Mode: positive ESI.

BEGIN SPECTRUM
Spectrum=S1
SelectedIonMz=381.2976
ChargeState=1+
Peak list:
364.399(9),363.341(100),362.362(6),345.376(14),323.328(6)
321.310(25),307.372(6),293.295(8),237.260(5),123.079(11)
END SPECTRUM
Best ion formula, uncertain: C21H42NaO4+. Another ion of the same compound would help confirm this. Retention time: 33.4 min.

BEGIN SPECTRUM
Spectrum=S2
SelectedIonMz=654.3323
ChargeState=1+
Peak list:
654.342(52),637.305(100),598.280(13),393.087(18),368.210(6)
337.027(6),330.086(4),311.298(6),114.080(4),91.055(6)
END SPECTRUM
Losses from the precursor: NH3 to 637.305. By mass alone: 91.055 C7H7+. Candidate ion formulas, none certain: C39H48ClF3NO2+ (75% of fragment height); C38H48F3NO3P+ (75% of fragment height). Retention time: 30.2 min.

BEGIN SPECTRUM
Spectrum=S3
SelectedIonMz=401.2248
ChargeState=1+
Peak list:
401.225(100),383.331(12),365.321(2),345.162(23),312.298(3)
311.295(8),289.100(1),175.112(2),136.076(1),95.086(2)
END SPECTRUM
Losses from the precursor: C4H8 to 345.162. By mass alone: 95.086 C7H11+. Retention time: 32.8 min.

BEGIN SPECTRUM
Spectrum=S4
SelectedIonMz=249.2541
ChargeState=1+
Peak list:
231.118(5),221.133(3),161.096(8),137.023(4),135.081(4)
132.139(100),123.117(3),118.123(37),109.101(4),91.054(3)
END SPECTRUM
By mass alone: 132.139 C7H18NO+, 118.123 C6H16NO+. Retention time: 31.7 min.

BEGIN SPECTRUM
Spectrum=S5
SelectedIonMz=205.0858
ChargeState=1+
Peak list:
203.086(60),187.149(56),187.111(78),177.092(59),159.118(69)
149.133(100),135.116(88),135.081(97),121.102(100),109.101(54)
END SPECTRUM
Best ion formula, uncertain: C12H13O3+. The call may need more than this one scan. Retention time: 32.8 min.

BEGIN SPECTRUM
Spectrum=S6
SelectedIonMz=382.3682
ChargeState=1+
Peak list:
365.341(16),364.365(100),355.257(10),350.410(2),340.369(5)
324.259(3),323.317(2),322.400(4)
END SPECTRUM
Best ion formula, uncertain: C24H48NO2+. Retention time: 31.0 min.

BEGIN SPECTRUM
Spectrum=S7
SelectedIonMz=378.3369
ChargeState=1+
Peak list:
378.337(100) C24H44NO2+ (precursor),361.311(7) C24H41O2+,360.326(13) C24H42NO+,319.300(5) C22H39O+,317.284(17) C22H37O+
299.274(13) C22H35+,233.227(4) C17H29+,121.102(3) C9H13+,109.101(4) C8H13+,95.085(4) C7H11+
END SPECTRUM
A weak lead: NAE 22:3, C24H43NO2, [M+H]+. Retention time: 30.6 min.

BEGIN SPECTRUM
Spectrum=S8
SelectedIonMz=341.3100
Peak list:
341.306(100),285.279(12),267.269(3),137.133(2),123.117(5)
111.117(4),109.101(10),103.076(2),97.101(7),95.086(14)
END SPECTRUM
By mass alone: 137.133 C10H17+, 123.117 C9H15+, 111.117 C8H15+, 109.101 C8H13+, 97.101 C7H13+, 95.086 C7H11+. Retention time: 33.4 min.

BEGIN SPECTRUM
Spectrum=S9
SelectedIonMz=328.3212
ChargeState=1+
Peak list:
328.321(100) C20H42NO2+ (precursor),311.295(68) C20H39O2+,310.311(46) C20H40NO+,282.315(4) C19H40N+,267.268(6) C18H35O+
123.117(4) C9H15+,111.117(3) C8H15+,109.101(6) C8H13+,97.101(7) C7H13+,95.086(9) C7H11+
END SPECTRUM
[M+H]+ of C20H41NO2; probably NAE 18:0, CCCCCCCCCCCCCCCCCC(=O)NCCO or a near isomer. Class: Organonitrogen compounds. Retention time: 30.8 min.
Structure candidates for C20H41NO2 [M+H]+, most likely first: NAE 18:0, CCCCCCCCCCCCCCCCCC(=O)NCCO: 70%; not listed: 30%

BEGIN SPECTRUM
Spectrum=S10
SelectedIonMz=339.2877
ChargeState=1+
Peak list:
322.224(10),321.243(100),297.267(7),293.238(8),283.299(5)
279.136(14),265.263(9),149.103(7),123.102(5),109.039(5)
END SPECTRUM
The ion is C21H39O3+. A better scan would help confirm this. Retention time: 31.9 min.

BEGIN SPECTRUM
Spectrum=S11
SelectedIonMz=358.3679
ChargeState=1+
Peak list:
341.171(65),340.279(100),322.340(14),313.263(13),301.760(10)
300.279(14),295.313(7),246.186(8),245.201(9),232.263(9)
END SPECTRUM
Best ion formula, uncertain: C22H48NO2+. Retention time: 33.2 min.

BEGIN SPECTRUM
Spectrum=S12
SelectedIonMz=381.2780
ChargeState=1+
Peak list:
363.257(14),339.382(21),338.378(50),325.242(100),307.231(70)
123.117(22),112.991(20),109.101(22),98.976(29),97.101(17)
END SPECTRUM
By mass alone: 123.117 C9H15+, 109.101 C8H13+, 97.101 C7H13+. Retention time: 32.2 min.

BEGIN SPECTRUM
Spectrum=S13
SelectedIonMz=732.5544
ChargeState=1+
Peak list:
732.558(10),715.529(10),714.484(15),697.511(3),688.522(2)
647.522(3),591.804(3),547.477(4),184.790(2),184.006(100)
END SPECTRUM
Losses from the precursor: NH3 to 715.529. Candidate ion formulas, none certain: C39H78N3O7S+ (51% of fragment height). Retention time: 32.3 min.

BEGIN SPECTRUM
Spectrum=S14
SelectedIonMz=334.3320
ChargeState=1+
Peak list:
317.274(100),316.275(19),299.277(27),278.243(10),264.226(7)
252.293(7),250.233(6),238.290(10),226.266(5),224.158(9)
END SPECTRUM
Best ion formula, uncertain: C19H44NO3+. Another ion of the same compound would help confirm this. Some main peaks are unassigned, so the spectrum may be mixed. Retention time: 30.9 min.

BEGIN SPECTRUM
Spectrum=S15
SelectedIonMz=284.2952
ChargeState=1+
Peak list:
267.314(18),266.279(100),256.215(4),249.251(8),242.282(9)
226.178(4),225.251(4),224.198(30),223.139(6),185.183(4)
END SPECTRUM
Best ion formula, uncertain: C18H38NO+. Some main peaks are unassigned, so the spectrum may be mixed. Retention time: 31.0 min.

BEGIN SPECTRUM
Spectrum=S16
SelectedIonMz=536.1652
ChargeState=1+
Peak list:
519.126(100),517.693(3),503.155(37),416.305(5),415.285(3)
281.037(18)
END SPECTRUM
Reads as siloxane background ion. A better scan would help confirm this. Retention time: 32.5 min.

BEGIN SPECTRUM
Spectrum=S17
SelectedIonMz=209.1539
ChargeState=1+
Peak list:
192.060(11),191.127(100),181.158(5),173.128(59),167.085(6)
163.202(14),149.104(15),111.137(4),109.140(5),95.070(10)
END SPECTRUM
The ion is C13H21O2+. A better scan would help confirm this. Some main peaks are unassigned, so the spectrum may be mixed. Retention time: 31.0 min.

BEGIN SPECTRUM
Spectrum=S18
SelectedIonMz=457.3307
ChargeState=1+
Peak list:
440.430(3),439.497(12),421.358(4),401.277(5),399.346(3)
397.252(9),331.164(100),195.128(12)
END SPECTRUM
Best ion formula, uncertain: C29H45O4+. A better scan would help confirm this. Some main peaks are unassigned, so the spectrum may be mixed. Retention time: 32.3 min.

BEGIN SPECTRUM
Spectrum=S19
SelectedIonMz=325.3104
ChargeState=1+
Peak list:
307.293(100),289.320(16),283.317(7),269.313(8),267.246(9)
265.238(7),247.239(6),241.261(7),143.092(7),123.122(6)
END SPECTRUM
The ion is C21H41O2+. A better scan would help confirm this. Some main peaks are unassigned, so the spectrum may be mixed. Retention time: 32.5 min.

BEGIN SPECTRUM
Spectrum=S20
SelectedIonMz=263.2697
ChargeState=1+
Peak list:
245.226(3),132.138(100) C7H18NO+,95.086(2)
END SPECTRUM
Best ion formula, uncertain: C14H35N2O2+. Retention time: 31.5 min.

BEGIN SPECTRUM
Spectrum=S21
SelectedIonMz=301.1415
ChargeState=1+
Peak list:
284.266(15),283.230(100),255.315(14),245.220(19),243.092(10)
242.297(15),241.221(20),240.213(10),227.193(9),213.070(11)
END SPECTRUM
Best ion formula, uncertain: C16H22NaO4+. A better scan would help confirm this. Retention time: 31.5 min.

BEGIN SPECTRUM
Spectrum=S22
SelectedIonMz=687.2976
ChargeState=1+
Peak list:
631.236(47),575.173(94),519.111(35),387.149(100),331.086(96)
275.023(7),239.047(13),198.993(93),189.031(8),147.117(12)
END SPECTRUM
Losses from the precursor: C4H8 to 631.236. By mass alone: 147.117 C11H15+. Retention time: 32.9 min.

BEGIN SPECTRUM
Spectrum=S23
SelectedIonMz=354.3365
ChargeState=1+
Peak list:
337.303(35),336.325(100) C22H42NO+,326.352(6),319.335(9),318.326(4)
295.334(3),284.272(5),267.042(4),175.154(8),103.052(15)
END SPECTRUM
Best ion formula, uncertain: C22H44NO2+. Retention time: 31.7 min.

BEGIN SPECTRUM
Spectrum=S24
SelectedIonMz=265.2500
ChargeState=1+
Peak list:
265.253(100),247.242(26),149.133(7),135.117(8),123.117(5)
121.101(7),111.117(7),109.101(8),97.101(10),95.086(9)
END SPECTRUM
Unassigned. Retention time: 30.5 min.

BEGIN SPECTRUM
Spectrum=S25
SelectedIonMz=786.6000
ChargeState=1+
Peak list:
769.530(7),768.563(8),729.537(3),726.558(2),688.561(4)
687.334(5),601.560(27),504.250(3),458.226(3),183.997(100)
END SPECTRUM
Best ion formula, uncertain: C44H85NO8P+. A better scan would help confirm this. Retention time: 32.9 min.

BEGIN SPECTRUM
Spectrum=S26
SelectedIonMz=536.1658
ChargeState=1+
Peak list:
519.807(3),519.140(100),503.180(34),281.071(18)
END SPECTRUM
Reads as siloxane background ion. A better scan would help confirm this. Retention time: 31.4 min.

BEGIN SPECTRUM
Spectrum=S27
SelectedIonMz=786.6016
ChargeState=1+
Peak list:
769.530(10),768.425(11),728.426(4),727.377(4),726.491(5)
701.524(5) C43H74O5P+,667.205(4),666.206(9),601.601(16),183.965(100) C2H3NO7P+
END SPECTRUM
Best ion formula, uncertain: C44H85NO8P+. Class: Glycerophospholipids. Retention time: 30.7 min.

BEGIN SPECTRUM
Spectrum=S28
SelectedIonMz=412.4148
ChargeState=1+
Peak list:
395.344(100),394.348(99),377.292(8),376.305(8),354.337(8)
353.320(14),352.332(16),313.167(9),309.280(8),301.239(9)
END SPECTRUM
Best ion formula, uncertain: C26H54NO2+. Some main peaks are unassigned, so the spectrum may be mixed. Retention time: 32.1 min.

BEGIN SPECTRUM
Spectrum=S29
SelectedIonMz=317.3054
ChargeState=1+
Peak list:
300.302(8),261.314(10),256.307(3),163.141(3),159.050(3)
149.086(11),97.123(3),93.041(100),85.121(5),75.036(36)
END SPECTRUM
Best ion formula, uncertain: C19H41O3+. A better scan would help confirm this. Some main peaks are unassigned, so the spectrum may be mixed. Retention time: 30.8 min.

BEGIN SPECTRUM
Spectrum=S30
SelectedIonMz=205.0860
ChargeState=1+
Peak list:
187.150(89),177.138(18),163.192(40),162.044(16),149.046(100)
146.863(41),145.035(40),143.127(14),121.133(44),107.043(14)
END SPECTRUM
The ion is C12H13O3+. A better scan would help confirm this. Some main peaks are unassigned, so the spectrum may be mixed. Retention time: 30.8 min.

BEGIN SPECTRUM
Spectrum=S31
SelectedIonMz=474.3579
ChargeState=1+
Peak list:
419.225(7),363.167(2),196.141(62),195.138(100) C12H19O2+,152.152(4)
151.148(6) C11H19+,149.132(2),139.075(4),123.117(3),109.101(8) C8H13+
END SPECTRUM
Best ion formula, uncertain: C29H48NO4+. A better scan would help confirm this. Retention time: 32.6 min.

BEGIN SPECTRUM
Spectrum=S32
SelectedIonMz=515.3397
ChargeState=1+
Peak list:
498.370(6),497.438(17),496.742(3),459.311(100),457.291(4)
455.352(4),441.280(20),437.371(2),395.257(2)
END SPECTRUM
Candidate ion formulas, none certain: C31H47O6+ (47% of fragment height). Retention time: 32.9 min.

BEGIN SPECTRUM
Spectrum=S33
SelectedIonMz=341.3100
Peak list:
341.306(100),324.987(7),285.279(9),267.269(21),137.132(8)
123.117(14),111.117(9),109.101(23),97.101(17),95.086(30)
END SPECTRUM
By mass alone: 137.132 C10H17+, 123.117 C9H15+, 111.117 C8H15+, 109.101 C8H13+, 97.101 C7H13+, 95.086 C7H11+. Retention time: 32.1 min.

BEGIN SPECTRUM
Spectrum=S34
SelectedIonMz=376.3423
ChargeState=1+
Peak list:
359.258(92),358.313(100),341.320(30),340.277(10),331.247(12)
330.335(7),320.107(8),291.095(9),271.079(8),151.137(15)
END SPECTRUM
Best ion formula, uncertain: C21H46NO4+. A better scan would help confirm this. Some main peaks are unassigned, so the spectrum may be mixed. Retention time: 33.5 min.

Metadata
Organism: Homo sapiens
Acquired on: LTQ Orbitrap Velos
Preparation in this study: MPLEx chloroform/methanol extraction of cells; lipid (organic) phase dried and analysed by reversed-phase LC-MS/MS on LTQ Orbitrap Velos, positive mode, HSS T3 column.
Material: primary human airway epithelial cells
Method: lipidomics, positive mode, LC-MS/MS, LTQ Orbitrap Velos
Time: 0 h
Treatment: mock infection
Extract: MPLEx chloroform/methanol, lipid phase
Study: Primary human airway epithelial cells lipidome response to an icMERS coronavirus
